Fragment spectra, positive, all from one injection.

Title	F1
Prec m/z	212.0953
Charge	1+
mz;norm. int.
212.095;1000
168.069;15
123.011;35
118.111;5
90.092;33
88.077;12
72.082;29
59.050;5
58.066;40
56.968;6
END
Composition C7H18NO4S+; not identified further. RT = 23.5 min.
Candidates for C7H17NO4S [M+H]+, with the chance of each: C[N+](C)(CCO)CCCS(=O)(=O)[O-]: 0.30 | other: 0.70
Annotated peaks: 58.066: C3H8N+ loss of C4H10O4S | 59.050: C3H7O+ loss of C4H11NO3S | 72.082: C4H10N+ loss of C3H8O4S | 88.077: C4H10NO+ loss of C3H8O3S | 90.092: C4H12NO+ loss of C3H6O3S | 123.011: C3H7O3S+ loss of C4H11NO | 168.069: C5H14NO3S+ loss of C2H4O | 212.095: precursor

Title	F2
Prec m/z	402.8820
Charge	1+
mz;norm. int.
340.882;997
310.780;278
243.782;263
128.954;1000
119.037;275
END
Likely inorganic or metal-containing ion. RT = 24.8 min

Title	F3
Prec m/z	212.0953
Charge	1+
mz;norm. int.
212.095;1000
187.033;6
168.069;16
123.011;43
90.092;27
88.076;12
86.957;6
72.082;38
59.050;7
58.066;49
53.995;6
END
Composition C7H18NO4S+; not identified further. RT = 29.9 min.
Candidates for C7H17NO4S [M+H]+, with the chance of each: C[N+](C)(CCO)CCCS(=O)(=O)[O-]: 0.30 | other: 0.70
Annotated peaks: 58.066: C3H8N+ loss of C4H10O4S | 59.050: C3H7O+ loss of C4H11NO3S | 72.082: C4H10N+ loss of C3H8O4S | 88.076: C4H10NO+ loss of C3H8O3S | 90.092: C4H12NO+ loss of C3H6O3S | 123.011: C3H7O3S+ loss of C4H11NO | 168.069: C5H14NO3S+ loss of C2H4O | 212.095: precursor

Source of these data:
Species: Homo sapiens
MS platform: Thermo Q Exactive HF hybrid Orbitrap
Preparation in this study: Lipid extraction (Vorkas method), dried and resolubilized in isopropanol:acetonitrile:water; UPLC-MS/MS on CSH-C18 column, Q Exactive HF, polarity switching, data-dependent Top 10; LipidBlast search.
Treatment: DON (6-diazo-5-oxo-L-norleucine)
Material: cultured PDAC cells
Sample metadata: chromatography: HILIC; WatersTM CSH-C18 (2.1 x100 mm, 1.7 μm)
Dataset: Targeting Pancreatic Cancer Metabolic Dependencies through Glutamine Antagonism (Lipidomics-human)
Accession: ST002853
